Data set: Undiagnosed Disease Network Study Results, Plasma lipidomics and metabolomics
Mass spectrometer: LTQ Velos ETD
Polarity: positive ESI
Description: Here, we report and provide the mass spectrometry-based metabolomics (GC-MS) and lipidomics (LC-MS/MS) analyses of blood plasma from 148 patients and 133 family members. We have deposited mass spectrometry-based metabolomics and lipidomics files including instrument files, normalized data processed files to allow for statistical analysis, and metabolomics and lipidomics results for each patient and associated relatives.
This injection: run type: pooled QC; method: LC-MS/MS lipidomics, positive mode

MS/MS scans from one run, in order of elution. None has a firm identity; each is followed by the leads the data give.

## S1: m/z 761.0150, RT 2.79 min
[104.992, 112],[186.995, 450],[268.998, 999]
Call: Probably not a sample metabolite as such: salt cluster ion, C18H27O18Na10+.

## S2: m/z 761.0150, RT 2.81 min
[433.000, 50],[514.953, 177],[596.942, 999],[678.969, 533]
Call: Probably not a sample metabolite as such: salt cluster ion, C18H27O18Na10+. A better scan would help confirm this.

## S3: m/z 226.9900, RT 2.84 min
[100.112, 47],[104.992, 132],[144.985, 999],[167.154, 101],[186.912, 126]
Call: Reads as inorganic or metal-containing ion.
